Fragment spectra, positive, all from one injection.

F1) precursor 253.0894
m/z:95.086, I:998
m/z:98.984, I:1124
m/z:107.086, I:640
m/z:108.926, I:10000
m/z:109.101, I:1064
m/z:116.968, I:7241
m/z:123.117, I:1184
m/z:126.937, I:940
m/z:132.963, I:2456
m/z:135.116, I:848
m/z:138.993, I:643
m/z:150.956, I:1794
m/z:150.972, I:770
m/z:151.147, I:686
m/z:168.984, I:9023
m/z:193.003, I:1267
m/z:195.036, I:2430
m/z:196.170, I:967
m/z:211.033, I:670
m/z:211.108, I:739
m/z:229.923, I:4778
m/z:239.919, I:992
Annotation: By mass alone: 135.116 C10H15+, 123.117 C9H15+, 109.101 C8H13+, 107.086 C8H11+, 95.086 C7H11+. RT 29.5 min.

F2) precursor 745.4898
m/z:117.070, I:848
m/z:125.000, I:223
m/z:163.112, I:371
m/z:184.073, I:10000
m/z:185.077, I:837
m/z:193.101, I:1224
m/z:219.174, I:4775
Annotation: By mass alone: 117.070 C9H9+. Ranked ion formulas (unconfirmed): C35H75N2O10P2+ (score 0.27, explains 100%). RT 28.9 min.

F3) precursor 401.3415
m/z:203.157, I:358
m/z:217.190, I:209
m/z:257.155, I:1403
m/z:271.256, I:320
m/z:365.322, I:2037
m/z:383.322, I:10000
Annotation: Composition C27H45O2+; not identified further. This scan alone may not settle the call. Some main peaks are unassigned, so the spectrum may be mixed. RT 28.6 min.

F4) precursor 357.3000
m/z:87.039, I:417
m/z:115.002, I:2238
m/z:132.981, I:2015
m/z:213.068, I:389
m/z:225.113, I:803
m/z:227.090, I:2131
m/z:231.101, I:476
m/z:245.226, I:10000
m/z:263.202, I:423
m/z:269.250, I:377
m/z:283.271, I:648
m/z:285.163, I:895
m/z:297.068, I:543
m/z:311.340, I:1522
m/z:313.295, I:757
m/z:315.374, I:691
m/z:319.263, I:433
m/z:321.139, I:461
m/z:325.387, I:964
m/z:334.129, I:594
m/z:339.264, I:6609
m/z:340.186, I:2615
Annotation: Ion formula probably C21H41O4+. RT 29.3 min.

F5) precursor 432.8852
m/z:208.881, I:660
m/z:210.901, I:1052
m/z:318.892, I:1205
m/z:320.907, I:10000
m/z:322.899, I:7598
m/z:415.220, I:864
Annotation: Likely inorganic or metal-containing ion. RT 28.6 min.

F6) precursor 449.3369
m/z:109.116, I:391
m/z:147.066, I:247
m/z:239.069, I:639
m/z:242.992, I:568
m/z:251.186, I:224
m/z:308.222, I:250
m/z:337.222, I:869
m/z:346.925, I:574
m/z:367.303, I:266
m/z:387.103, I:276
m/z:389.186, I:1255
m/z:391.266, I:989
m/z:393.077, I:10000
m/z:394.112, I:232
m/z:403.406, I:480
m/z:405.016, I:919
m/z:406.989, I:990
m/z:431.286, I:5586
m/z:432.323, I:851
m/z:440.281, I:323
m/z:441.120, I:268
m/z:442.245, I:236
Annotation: Ion formula probably C26H45N2O4+. This scan alone may not settle the call. Some main peaks are unassigned, so the spectrum may be mixed. RT 28.6 min.

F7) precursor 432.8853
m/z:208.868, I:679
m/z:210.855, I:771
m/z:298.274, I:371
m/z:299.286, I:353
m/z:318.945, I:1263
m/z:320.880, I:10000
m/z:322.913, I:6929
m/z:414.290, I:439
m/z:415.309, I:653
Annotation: Likely inorganic or metal-containing ion. RT 29.7 min.

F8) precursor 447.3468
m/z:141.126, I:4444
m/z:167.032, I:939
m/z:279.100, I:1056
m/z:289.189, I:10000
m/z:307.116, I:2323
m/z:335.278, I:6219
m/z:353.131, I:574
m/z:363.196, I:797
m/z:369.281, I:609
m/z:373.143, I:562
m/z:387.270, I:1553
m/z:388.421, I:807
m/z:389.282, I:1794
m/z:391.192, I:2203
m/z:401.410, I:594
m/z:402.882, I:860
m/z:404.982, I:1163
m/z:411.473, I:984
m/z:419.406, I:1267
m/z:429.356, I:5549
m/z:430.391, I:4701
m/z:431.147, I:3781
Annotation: Ion formula probably C28H47O4+. Some main peaks are unassigned, so the spectrum may be mixed. RT 28.5 min.

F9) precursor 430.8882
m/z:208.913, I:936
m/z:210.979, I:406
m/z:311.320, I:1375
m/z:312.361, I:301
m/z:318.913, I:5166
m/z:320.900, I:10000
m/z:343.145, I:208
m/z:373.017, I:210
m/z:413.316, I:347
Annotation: Likely inorganic or metal-containing ion. This scan alone may not settle the call. RT 28.5 min.

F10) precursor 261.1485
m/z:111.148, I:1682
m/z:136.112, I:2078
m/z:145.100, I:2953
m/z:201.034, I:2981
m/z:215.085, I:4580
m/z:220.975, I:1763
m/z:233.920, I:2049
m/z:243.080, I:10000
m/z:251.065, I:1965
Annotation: Ion formula probably C16H21O3+. Another ion of the same compound would help confirm this. RT 29.7 min.

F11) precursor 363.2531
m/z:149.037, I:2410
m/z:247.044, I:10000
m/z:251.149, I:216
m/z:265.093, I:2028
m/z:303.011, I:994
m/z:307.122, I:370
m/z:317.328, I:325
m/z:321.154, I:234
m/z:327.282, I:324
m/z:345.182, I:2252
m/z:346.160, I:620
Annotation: Composition C22H35O4+; not identified further. This scan alone may not settle the call. Some main peaks are unassigned, so the spectrum may be mixed. RT 28.8 min.

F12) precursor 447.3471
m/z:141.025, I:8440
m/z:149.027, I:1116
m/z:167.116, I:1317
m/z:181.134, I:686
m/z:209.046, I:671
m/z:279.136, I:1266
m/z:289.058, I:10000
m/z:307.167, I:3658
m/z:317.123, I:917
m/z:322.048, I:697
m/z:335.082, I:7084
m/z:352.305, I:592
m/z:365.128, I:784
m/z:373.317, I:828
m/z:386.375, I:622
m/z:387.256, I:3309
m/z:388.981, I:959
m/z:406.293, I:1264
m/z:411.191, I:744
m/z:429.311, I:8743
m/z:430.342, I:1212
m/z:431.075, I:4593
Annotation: Ion formula probably C28H47O4+. This scan alone may not settle the call. Some main peaks are unassigned, so the spectrum may be mixed. RT 29.5 min.

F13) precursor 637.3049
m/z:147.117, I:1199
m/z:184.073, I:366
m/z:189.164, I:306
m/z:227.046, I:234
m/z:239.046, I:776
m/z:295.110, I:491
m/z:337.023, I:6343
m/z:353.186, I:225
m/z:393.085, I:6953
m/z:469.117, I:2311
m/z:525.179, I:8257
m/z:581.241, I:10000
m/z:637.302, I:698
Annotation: Ion formula probably C33H51O8P2+. RT 28.7 min.
Fragment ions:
- 147.117 C11H15+
- 239.046 C11H12O4P+
- 295.110 C15H20O4P+
- 337.023 C11H15O8P2+
- 393.085 C15H23O8P2+
- 469.117 C21H27O8P2+
- 525.179 C25H35O8P2+
- 581.241 C29H43O8P2+
- 637.302 C33H51O8P2+ precursor
Candidates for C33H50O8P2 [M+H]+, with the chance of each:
- 28% CC(C)(C)c1ccc(OP2(=O)OCC3(CO2)COP(=O)(Oc2ccc(C(C)(C)C)cc2C(C)(C)C)OC3)c(C(C)(C)C)c1
- 72% none of these

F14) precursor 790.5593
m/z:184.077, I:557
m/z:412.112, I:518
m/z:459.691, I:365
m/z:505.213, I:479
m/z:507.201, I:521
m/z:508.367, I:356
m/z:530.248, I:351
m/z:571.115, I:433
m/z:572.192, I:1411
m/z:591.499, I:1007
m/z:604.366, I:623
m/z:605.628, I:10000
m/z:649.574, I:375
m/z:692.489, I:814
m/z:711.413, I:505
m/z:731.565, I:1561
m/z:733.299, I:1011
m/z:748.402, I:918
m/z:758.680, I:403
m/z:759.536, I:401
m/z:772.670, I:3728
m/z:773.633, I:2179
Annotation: Ion formula probably C42H81NO10P+. RT 29.0 min.

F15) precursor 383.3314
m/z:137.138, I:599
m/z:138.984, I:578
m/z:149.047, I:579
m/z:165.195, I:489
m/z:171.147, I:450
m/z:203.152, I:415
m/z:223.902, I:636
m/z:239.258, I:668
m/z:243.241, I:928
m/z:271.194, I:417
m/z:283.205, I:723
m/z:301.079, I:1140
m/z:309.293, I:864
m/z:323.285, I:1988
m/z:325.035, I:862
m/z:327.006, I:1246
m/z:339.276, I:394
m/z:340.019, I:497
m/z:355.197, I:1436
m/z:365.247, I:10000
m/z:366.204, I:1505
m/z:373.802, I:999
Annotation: Ion formula probably C27H43O+. Another ion of the same compound would help confirm this. RT 28.9 min.

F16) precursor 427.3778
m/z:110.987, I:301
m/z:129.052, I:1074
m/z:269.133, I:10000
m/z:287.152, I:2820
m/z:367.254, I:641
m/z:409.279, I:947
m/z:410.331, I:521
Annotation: Composition C26H51O4+; not identified further. This scan alone may not settle the call. Some main peaks are unassigned, so the spectrum may be mixed. RT 29.4 min.

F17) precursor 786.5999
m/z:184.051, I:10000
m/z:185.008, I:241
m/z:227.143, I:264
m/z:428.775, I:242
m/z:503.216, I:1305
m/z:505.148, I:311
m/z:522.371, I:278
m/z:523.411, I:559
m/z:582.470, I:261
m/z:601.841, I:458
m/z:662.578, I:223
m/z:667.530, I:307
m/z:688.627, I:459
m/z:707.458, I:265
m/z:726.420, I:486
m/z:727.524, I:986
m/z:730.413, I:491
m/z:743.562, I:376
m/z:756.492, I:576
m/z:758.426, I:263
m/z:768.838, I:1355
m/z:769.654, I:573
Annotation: Ion formula probably C44H85NO8P+. RT 29.0 min.
Fragment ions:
- 184.051 C12H8O2+•
- 523.411 C28H60O6P+
- 688.627 C44H82NO4+
- 727.524 C41H76O8P+

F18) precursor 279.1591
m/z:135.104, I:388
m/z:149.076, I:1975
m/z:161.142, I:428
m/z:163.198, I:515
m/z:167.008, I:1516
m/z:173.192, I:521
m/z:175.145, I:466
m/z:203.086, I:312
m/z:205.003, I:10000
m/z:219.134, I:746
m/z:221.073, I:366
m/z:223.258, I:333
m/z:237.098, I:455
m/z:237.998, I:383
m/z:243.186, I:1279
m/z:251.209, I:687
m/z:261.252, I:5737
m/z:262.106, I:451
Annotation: Composition C16H23O4+; not identified further. This scan alone may not settle the call. Some main peaks are unassigned, so the spectrum may be mixed. RT 29.3 min.

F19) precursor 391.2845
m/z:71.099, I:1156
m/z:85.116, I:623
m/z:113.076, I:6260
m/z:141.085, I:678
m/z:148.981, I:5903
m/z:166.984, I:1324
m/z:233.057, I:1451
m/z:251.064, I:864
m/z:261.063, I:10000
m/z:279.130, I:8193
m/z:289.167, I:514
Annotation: Ion formula probably C24H39O4+. This scan alone may not settle the call. Some main peaks are unassigned, so the spectrum may be mixed. RT 28.7 min.

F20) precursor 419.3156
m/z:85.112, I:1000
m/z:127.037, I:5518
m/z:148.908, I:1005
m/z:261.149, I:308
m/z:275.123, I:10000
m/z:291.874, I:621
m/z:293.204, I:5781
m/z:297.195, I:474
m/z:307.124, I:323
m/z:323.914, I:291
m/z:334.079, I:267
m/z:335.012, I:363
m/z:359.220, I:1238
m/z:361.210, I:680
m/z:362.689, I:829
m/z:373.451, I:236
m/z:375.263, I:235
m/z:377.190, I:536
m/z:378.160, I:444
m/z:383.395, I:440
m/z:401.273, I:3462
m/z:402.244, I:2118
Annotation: Composition C26H43O4+; not identified further. This scan alone may not settle the call. Some main peaks are unassigned, so the spectrum may be mixed. RT 28.8 min.

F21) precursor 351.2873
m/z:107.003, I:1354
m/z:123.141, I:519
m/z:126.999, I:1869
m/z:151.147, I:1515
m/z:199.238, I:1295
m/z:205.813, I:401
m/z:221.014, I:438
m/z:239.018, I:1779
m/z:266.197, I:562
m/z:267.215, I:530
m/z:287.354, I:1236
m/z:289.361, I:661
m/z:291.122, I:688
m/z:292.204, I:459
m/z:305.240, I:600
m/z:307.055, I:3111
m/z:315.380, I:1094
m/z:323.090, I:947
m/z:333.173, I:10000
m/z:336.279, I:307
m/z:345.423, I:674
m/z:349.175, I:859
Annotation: Ion formula probably C20H40NaO3+. This scan alone may not settle the call. RT 29.7 min.

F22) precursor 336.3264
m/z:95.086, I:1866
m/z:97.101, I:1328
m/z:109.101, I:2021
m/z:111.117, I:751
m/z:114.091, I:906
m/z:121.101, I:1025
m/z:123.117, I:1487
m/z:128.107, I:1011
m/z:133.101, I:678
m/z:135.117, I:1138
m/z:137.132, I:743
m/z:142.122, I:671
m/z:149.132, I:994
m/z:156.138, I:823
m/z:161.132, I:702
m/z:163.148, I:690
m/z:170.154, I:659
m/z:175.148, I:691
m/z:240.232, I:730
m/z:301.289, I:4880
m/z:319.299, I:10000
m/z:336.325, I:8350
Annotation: Tentatively the lipid FA 22:2 amide (C22H41NO, [M+H]+). RT 29.2 min.
Fragment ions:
- 95.086 C7H11+
- 97.101 C7H13+
- 109.101 C8H13+
- 111.117 C8H15+
- 114.091 C6H12NO+
- 121.101 C9H13+
- 123.117 C9H15+
- 128.107 C7H14NO+
- 133.101 C10H13+
- 135.117 C10H15+
- 137.132 C10H17+
- 142.122 C8H16NO+
- 149.132 C11H17+
- 156.138 C9H18NO+
- 161.132 C12H17+
- 163.148 C12H19+
- 170.154 C10H20NO+
- 175.148 C13H19+
- 240.232 C15H30NO+
- 301.289 C22H37+
- 319.299 C22H39O+
- 336.325 C22H42NO+ precursor

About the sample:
Source: Homo sapiens
Acquired on: LTQ Orbitrap Velos
Study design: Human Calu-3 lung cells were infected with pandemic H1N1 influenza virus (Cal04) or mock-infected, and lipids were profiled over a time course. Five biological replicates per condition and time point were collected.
Sample: extract: MPLEx chloroform/methanol, organic phase (lipids); treatment: pandemic H1N1 influenza virus (Cal04); material: cultured lung cells, lipid extract; time: 48 h; method: lipidomics LC-MS/MS, positive mode, C18 column, LTQ Orbitrap Velos; strain: Calu-3
Study: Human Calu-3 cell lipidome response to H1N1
